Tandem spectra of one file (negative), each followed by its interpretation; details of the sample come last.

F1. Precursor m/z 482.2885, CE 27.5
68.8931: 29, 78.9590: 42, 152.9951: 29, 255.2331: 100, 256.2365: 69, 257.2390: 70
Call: Tentative composition C22H45NO8P-.

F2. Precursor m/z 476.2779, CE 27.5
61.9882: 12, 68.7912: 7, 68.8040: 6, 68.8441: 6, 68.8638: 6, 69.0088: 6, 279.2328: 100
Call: Tentative composition C23H43NO7P-. Likely class: Glycerophospholipids.

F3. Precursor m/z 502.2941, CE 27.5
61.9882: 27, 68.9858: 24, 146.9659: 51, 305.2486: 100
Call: Tentative composition C25H45NO7P-. Likely class: Glycerophospholipids.

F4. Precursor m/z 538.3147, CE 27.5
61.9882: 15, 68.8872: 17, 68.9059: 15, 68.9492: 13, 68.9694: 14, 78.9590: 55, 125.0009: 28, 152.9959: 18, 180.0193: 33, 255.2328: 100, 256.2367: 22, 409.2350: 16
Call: Tentative composition C25H49NO9P-. Likely class: Glycerophospholipids.

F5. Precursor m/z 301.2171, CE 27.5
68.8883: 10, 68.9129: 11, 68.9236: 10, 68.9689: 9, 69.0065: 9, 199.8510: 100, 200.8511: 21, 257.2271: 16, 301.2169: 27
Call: Losses from the precursor: CO2 to 257.2271. Tentative composition C20H29O2-. This spectrum alone may not be enough to confirm it. Much of the strong signal is not assigned to this ion.

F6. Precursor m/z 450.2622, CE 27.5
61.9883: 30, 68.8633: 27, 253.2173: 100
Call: Tentative composition C21H41NO7P-. Likely class: Glycerophospholipids.

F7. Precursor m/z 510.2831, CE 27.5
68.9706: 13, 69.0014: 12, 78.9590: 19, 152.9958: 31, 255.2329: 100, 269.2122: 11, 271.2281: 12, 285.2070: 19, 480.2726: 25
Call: Losses from the precursor: CH2O to 480.2726. Fragments: 480.2726 C22H43NO8P-, 78.9590 O3P-. Tentative composition C23H45NO9P-.
Chance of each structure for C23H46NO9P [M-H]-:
- CCCCCCCCCCCCCCCC(=O)OCC(O)COP(=O)(O)OC(C)C(N)C(=O)O: 0.16
- not listed: 0.84

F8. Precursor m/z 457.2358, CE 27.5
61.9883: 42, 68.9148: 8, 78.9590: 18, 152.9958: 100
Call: Tentative composition C23H38O7P-.

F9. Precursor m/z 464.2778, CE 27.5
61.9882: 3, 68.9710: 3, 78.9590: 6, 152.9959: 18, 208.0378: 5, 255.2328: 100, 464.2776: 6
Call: Ion C22H43NO7P-, likely [M-H]- of C22H44NO7P; structure open. Likely class: Glycerophospholipids.

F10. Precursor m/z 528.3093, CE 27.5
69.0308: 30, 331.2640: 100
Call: Likely the lipid LPE 22:4 (C27H48NO7P, [M-H]-). A better scan would help confirm this.

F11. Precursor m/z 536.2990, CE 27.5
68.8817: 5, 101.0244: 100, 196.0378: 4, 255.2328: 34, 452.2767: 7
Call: Assigned ions: 452.2767 C21H43NO7P-, 101.0244 C4H5O3-. Likely the lipid PE 20:1;O (C25H48NO9P, [M-H]-).

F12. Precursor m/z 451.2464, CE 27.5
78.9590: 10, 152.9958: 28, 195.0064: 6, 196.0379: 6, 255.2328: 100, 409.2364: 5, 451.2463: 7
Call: Peaks explained: 409.2364 C19H38O7P-, 195.0064 C5H8O6P-, 78.9590 O3P-. Ion C21H40O8P-, likely [M-H]- of C21H41O8P; structure open. Likely class: Glycerophospholipids.

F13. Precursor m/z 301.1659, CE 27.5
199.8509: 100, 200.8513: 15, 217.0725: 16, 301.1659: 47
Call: Tentative composition C15H25O6-. Much of the strong signal is not assigned to this ion.

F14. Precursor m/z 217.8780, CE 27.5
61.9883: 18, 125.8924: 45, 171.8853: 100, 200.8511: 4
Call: Reads as inorganic or metal-containing ion.

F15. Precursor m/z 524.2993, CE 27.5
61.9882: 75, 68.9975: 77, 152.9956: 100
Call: Tentative composition C24H47NO9P-.
